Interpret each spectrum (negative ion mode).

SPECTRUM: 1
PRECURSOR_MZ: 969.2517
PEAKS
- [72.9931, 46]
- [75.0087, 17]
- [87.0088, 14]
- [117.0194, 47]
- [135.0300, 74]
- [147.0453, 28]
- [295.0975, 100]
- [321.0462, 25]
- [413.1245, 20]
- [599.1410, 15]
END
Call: Low-mass fragments fit 87.0088 C3H3O3-, 75.0087 C2H3O3-, 72.9931 C2HO3-. Energy setting: 27.5.

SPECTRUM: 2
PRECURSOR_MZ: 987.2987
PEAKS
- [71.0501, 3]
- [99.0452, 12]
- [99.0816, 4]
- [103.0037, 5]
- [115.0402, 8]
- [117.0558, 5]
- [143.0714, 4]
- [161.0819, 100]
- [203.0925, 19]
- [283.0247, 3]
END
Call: Tentative composition C43H55O26-. (p = 0.51). Energy setting: 27.5.
Peaks:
  99.0452 C5H7O2-
  103.0037 C3H3O4-
  115.0402 C5H7O3-
  117.0558 C5H9O3-
  161.0819 C7H13O4-
  203.0925 C9H15O5-

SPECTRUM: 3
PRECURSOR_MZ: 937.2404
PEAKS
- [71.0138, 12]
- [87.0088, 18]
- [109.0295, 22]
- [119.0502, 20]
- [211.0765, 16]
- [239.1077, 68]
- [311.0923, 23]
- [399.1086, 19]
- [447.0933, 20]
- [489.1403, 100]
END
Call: Low-mass fragments fit 109.0295 C6H5O2-, 87.0088 C3H3O3-, 71.0138 C3H3O2-. Energy setting: 27.5.

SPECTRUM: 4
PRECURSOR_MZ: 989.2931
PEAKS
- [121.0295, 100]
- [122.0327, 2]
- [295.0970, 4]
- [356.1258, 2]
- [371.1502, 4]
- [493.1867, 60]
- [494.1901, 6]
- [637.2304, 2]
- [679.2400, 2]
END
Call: Tentative composition C46H53O24-. (p = 0.63). Energy setting: 27.5.
Chance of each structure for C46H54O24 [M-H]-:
  C=CC1C(OC2OC(COC(C)=O)C(C(=O)c3cccc(OC4OC(CO)C(OC5OC(CO)C(O)C(O)C5O)C(O)C4O)c3O)C(OC(C)=O)C2OC(=O)c2ccccc2)OC=C2C(=O)OCCC21: 0.12
  something else: 0.88
Peaks:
  121.0295 C7H5O2-
  493.1867 C28H29O8-

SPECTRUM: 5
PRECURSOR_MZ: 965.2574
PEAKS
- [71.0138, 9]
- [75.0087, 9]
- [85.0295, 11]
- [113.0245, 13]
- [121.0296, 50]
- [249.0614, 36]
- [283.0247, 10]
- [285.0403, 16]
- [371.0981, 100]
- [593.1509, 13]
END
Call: Low-mass fragments fit 113.0245 C5H5O3-, 85.0295 C4H5O2-, 75.0087 C2H3O3-, 71.0138 C3H3O2-. Energy setting: 27.5.

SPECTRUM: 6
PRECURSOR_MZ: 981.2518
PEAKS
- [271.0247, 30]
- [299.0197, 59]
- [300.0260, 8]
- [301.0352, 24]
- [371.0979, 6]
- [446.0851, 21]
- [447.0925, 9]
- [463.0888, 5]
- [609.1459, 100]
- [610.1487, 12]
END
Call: Likely formula C43H50O26 ([M-H]-, ion C43H49O26-). (p = 0.79). Energy setting: 27.5.
Peaks:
  301.0352 C15H9O7-
  446.0851 C21H18O11-•
  463.0888 C21H19O12-
  609.1459 C27H29O16-

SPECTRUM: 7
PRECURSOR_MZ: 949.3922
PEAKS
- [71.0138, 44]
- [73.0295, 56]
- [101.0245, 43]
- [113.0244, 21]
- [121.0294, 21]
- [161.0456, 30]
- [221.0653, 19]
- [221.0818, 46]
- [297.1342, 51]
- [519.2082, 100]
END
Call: Low-mass fragments fit 113.0244 C5H5O3-, 101.0245 C4H5O3-, 73.0295 C3H5O2-, 71.0138 C3H3O2-. Commonly read as 113.0244 (hexuronic acid or hexose fragment), though other structures fit. Energy setting: 27.5.

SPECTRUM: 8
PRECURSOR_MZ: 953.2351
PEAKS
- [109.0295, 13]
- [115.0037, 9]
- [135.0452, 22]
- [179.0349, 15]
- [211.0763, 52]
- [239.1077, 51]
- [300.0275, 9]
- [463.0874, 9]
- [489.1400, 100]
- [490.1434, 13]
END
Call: Low-mass fragments fit 115.0037 C4H3O4-, 109.0295 C6H5O2-. Energy setting: 27.5.

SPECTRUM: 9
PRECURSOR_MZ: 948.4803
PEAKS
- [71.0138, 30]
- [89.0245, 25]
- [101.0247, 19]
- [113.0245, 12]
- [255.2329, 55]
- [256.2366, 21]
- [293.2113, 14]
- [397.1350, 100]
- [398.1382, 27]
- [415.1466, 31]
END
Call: Low-mass fragments fit 113.0245 C5H5O3-, 101.0247 C4H5O3-, 89.0245 C3H5O3-, 71.0138 C3H3O2-. Commonly read as 89.0245 (lactate), though other structures fit. Energy setting: 27.5.

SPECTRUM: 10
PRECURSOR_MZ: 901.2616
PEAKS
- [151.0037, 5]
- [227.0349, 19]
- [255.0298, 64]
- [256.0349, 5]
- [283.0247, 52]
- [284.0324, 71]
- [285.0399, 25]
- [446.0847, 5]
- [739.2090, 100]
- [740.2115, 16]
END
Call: Likely formula C39H50O24 ([M-H]-, ion C39H49O24-). Likely class: Flavonoids. (p = 0.98). Energy setting: 27.5.
Chance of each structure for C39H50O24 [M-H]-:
  CC1OC(OCC2OC(Oc3c(-c4ccc(O)cc4)oc4cc(OC5OC(CO)C(O)C(O)C5O)cc(O)c4c3=O)C(OC3OC(C)C(O)C(O)C3O)C(O)C2O)C(O)C(O)C1O: 0.19
  something else: 0.81
Peaks:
  227.0349 C13H7O4-
  739.2090 C33H39O19-

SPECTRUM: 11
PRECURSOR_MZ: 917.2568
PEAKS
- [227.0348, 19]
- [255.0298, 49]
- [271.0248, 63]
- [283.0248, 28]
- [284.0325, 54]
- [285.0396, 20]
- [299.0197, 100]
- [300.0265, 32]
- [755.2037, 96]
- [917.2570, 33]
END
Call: Likely formula C39H50O25 ([M-H]-, ion C39H49O25-). Likely class: Flavonoids. (p = 0.96). Energy setting: 27.5.
Chance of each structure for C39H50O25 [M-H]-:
  CC1OC(OCC2OC(Oc3c(-c4ccc(O)c(O)c4)oc4cc(OC5OC(CO)C(O)C(O)C5O)cc(O)c4c3=O)C(OC3OC(C)C(O)C(O)C3O)C(O)C2O)C(O)C(O)C1O: 0.19
  something else: 0.81
Peaks:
  227.0348 C13H7O4-
  284.0325 C15H8O6-•
  755.2037 C33H39O20-
  917.2570 precursor

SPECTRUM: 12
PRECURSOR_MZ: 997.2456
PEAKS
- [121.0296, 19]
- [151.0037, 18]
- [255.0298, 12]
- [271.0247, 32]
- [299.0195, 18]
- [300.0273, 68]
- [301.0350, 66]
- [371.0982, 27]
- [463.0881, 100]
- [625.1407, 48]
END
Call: Tentative composition C43H49O27-. (p = 0.79). Energy setting: 27.5.
Peaks:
  121.0296 C7H5O2-
  300.0273 C15H8O7-•
  371.0982 C16H19O10-
  463.0881 C21H19O12-
  625.1407 C27H29O17-

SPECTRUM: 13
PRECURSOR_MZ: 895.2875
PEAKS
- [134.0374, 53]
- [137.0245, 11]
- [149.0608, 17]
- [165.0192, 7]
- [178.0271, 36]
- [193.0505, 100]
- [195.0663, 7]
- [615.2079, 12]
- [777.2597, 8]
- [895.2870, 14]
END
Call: Tentative composition C41H51O22-. (p = 0.59). Energy setting: 27.5.
Peaks:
  134.0374 C8H6O2-•
  137.0245 C7H5O3-
  149.0608 C9H9O2-
  165.0192 C8H5O4-
  178.0271 C9H6O4-•
  193.0505 C10H9O4-
  195.0663 C10H11O4-
  615.2079 C31H35O13-
  895.2870 precursor

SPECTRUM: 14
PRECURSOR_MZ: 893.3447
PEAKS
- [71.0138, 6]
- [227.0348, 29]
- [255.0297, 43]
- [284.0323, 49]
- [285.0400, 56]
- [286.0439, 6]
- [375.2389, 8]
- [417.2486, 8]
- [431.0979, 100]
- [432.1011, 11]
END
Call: Low-mass fragments fit 71.0138 C3H3O2-. Energy setting: 27.5.

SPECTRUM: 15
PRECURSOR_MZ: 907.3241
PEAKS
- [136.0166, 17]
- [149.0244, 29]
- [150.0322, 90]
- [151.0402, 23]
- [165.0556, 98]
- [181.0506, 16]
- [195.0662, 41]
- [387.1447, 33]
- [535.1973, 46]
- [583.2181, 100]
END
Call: [M-H]- of C43H56O21; a weak lead is COc1cc(C(O)C(CO)Oc2c(OC)cc(C3OCC4C(c5ccc(OC6OC(CO)C(O)C(O)C6O)c(OC)c5)OCC34)cc2OC)ccc1OC1OC(CO)C(O)C(O)C1O or something close to it. (p = 0.51). Energy setting: 27.5.
Chance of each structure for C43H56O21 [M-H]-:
  COc1cc(C(O)C(CO)Oc2c(OC)cc(C3OCC4C(c5ccc(OC6OC(CO)C(O)C(O)C6O)c(OC)c5)OCC34)cc2OC)ccc1OC1OC(CO)C(O)C(O)C1O: 0.20
  COc1cc(C2OCC3C(c4cc(OC)c(O)c(C(CO)C(O)c5cc(OC)c(OC6OC(CO)C(O)C(O)C6O)c(OC)c5)c4)OCC23)ccc1OC1OC(CO)C(O)C(O)C1O: 0.09
  something else: 0.71
Peaks:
  136.0166 C7H4O3-•
  149.0244 C8H5O3-
  150.0322 C8H6O3-•
  151.0402 C8H7O3-
  165.0556 C9H9O3-
  181.0506 C9H9O4-
  195.0662 C10H11O4-
  387.1447 C21H23O7-
  535.1973 C30H31O9-
  583.2181 C31H35O11-

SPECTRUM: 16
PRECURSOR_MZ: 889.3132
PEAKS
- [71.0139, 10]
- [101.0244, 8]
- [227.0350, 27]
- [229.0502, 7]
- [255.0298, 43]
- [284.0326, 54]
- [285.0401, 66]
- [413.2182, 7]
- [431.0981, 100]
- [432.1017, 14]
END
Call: Low-mass fragments fit 101.0244 C4H5O3-, 71.0139 C3H3O2-. Energy setting: 27.5.

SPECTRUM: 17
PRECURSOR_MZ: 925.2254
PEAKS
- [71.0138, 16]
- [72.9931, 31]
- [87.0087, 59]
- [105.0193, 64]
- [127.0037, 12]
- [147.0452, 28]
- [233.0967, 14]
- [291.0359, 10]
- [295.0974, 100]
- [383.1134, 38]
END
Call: Tentative composition C40H45O25-. (p = 0.80). Energy setting: 27.5.
Peaks:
  71.0138 C3H3O2-
  72.9931 C2HO3-
  87.0087 C3H3O3-
  105.0193 C3H5O4-
  127.0037 C5H3O4-
  147.0452 C9H7O2-
  291.0359 C10H11O10-
  295.0974 C18H15O4-
  383.1134 C21H19O7-

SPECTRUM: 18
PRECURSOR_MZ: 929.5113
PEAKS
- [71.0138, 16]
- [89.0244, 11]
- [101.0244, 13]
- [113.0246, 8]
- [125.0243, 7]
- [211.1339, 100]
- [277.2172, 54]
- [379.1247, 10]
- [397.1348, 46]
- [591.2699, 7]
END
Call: Low-mass fragments fit 113.0246 C5H5O3-, 101.0244 C4H5O3-, 89.0244 C3H5O3-, 71.0138 C3H3O2-. Energy setting: 27.5.

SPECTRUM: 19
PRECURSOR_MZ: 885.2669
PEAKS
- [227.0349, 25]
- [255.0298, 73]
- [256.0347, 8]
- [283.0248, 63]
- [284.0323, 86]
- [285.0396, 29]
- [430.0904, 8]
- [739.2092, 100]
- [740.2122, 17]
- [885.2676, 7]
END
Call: Likely formula C39H50O23 ([M-H]-, ion C39H49O23-). Likely class: Flavonoids. (p = 0.99). Energy setting: 27.5.
Chance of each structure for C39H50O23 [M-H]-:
  Astrasikokioside I, CC1OC(OCC2OC(Oc3c(-c4ccc(O)cc4)oc4cc(OC5OC(C)C(O)C(O)C5O)cc(O)c4c3=O)C(OC3OC(C)C(O)C(O)C3O)C(O)C2O)C(O)C(O)C1O: 0.13
  something else: 0.87
Peaks:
  227.0349 C13H7O4-
  739.2092 C33H39O19-
  885.2676 precursor

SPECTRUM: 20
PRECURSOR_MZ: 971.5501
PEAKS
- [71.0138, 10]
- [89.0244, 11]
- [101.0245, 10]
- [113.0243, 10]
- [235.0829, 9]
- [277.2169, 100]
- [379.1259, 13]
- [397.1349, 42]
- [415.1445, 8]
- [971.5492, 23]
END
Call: Low-mass fragments fit 113.0243 C5H5O3-, 101.0245 C4H5O3-, 89.0244 C3H5O3-, 71.0138 C3H3O2-. Energy setting: 27.5.

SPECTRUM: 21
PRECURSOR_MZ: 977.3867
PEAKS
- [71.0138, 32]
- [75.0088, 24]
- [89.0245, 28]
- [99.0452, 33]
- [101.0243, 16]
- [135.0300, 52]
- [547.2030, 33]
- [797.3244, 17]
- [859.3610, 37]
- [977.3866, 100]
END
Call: Neutral losses: C6H12O6 to 797.3244. Low-mass fragments fit 101.0243 C4H5O3-, 99.0452 C5H7O2-, 89.0245 C3H5O3-, 75.0088 C2H3O3-, 71.0138 C3H3O2-. Commonly read as 89.0245 (lactate), though other structures fit. Energy setting: 27.5.

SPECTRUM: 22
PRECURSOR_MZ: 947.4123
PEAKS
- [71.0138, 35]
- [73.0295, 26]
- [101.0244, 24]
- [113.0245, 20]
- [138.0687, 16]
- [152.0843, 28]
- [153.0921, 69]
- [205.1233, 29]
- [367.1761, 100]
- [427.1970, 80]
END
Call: Low-mass fragments fit 113.0245 C5H5O3-, 101.0244 C4H5O3-, 73.0295 C3H5O2-, 71.0138 C3H3O2-. Commonly read as 113.0245 (hexuronic acid or hexose fragment), though other structures fit. Energy setting: 27.5.

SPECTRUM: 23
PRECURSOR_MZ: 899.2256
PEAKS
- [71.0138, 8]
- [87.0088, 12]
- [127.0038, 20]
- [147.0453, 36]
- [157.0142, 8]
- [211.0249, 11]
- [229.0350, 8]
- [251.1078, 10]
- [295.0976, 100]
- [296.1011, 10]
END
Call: Tentative composition C42H43O22-. (p = 0.82). Energy setting: 27.5.
Peaks:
  71.0138 C3H3O2-
  87.0088 C3H3O3-
  127.0038 C5H3O4-
  147.0453 C9H7O2-
  157.0142 C6H5O5-
  211.0249 C9H7O6-
  251.1078 C17H15O2-
  295.0976 C18H15O4-

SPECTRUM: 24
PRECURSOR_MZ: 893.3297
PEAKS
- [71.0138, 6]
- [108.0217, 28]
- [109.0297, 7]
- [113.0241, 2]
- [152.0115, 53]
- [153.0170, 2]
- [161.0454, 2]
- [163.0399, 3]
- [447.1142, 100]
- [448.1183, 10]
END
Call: Low-mass fragments fit 109.0297 C6H5O2-, 71.0138 C3H3O2-. Energy setting: 27.5.

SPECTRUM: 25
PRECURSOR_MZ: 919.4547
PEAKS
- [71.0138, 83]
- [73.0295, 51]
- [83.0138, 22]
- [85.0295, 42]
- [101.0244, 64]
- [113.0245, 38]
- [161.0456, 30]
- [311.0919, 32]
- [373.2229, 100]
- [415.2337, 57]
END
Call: Tentative composition C44H71O20-. (p = 0.68). Energy setting: 27.5.
Peaks:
  71.0138 C3H3O2-
  73.0295 C3H5O2-
  83.0138 C4H3O2-
  85.0295 C4H5O2-
  101.0244 C4H5O3-
  113.0245 C5H5O3-
  161.0456 C6H9O5-
  373.2229 C19H33O7-
  415.2337 C21H35O8-

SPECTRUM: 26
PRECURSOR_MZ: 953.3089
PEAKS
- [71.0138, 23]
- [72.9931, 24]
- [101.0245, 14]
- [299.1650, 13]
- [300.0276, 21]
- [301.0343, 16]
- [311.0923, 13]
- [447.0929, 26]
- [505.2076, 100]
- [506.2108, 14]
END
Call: Low-mass fragments fit 101.0245 C4H5O3-, 72.9931 C2HO3-, 71.0138 C3H3O2-. Energy setting: 27.5.

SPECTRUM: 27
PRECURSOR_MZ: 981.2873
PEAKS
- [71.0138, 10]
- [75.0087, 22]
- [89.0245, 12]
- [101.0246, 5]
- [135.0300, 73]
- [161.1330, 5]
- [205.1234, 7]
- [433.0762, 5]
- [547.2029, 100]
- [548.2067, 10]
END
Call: Low-mass fragments fit 89.0245 C3H5O3-, 75.0087 C2H3O3-, 71.0138 C3H3O2-. Energy setting: 27.5.

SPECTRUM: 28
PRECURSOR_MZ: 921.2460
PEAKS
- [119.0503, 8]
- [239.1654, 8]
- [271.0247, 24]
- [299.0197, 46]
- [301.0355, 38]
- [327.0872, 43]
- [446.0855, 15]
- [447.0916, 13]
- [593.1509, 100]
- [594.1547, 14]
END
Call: Tentative composition C45H45O21-. (p = 0.76). Energy setting: 27.5.
Peaks:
  119.0503 C8H7O-
  239.1654 C14H23O3-
  301.0355 C15H9O7-
  327.0872 C18H15O6-
  446.0855 C21H18O11-•
  593.1509 C27H29O15-

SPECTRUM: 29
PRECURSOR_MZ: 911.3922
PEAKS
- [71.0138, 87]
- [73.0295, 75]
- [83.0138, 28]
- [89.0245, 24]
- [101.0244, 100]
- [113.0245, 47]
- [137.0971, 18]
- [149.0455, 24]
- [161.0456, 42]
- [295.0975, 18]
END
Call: Tentative composition C44H63O20-. (p = 0.78). Energy setting: 27.5.
Chance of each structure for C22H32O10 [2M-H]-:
  CC1=CC(=O)CC(C)(C)C1C=CC(C)OC1OC(COC(=O)CC(=O)O)C(O)C(O)C1O (in silico): 0.18
  something else: 0.82
Peaks:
  71.0138 C3H3O2-
  73.0295 C3H5O2-
  83.0138 C4H3O2-
  89.0245 C3H5O3-
  101.0244 C4H5O3-
  113.0245 C5H5O3-
  137.0971 C9H13O-
  149.0455 C5H9O5-
  161.0456 C6H9O5-
  295.0975 C18H15O4-

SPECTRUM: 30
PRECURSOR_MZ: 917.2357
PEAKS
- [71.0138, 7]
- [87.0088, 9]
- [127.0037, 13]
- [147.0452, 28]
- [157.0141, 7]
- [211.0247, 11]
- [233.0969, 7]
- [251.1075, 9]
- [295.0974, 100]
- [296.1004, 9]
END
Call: Tentative composition C42H45O23-. (p = 0.80). Energy setting: 27.5.
Peaks:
  71.0138 C3H3O2-
  87.0088 C3H3O3-
  127.0037 C5H3O4-
  147.0452 C9H7O2-
  157.0141 C6H5O5-
  211.0247 C9H7O6-
  233.0969 C17H13O-
  295.0974 C18H15O4-

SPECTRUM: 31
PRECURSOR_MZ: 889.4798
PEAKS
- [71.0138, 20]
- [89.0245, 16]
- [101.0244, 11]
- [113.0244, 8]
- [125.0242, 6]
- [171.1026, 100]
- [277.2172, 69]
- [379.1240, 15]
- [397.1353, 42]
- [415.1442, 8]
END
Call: Tentative composition C44H73O18-. (p = 0.64). Energy setting: 27.5.
Peaks:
  71.0138 C3H3O2-
  89.0245 C3H5O3-
  101.0244 C4H5O3-
  113.0244 C5H5O3-
  125.0242 C6H5O3-
  171.1026 C9H15O3-
  277.2172 C18H29O2-
  397.1353 C15H25O12-

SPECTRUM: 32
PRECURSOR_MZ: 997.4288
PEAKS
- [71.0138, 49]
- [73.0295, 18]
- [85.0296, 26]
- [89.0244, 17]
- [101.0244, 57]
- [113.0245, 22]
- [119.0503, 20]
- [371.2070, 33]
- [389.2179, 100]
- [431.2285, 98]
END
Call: Tentative composition C48H69O22-. (p = 0.71). Energy setting: 27.5.
Peaks:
  71.0138 C3H3O2-
  73.0295 C3H5O2-
  85.0296 C4H5O2-
  89.0244 C3H5O3-
  101.0244 C4H5O3-
  113.0245 C5H5O3-
  119.0503 C8H7O-
  389.2179 C19H33O8-
  431.2285 C21H35O9-

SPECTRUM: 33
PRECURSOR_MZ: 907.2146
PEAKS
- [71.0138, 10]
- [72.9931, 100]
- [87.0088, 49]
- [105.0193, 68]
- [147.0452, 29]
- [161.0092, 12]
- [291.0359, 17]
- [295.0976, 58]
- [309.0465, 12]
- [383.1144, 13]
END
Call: Low-mass fragments fit 105.0193 C3H5O4-, 87.0088 C3H3O3-, 72.9931 C2HO3-, 71.0138 C3H3O2-. Energy setting: 27.5.

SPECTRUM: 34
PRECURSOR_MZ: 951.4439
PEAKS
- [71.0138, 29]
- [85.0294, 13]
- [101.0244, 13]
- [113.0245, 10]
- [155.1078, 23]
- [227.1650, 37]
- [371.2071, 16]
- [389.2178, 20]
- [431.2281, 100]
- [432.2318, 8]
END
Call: Composition C44H71O22-; not identified further. (p = 0.93). Energy setting: 27.5.
Peaks:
  71.0138 C3H3O2-
  85.0294 C4H5O2-
  101.0244 C4H5O3-
  113.0245 C5H5O3-
  155.1078 C9H15O2-
  227.1650 C13H23O3-
  389.2178 C19H33O8-

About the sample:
Source given for the study: Euonymus alatus
MS platform: Q Exactive
Project: Reference metabolome of Euonymus alatus, several tissues, redundant spectra removed
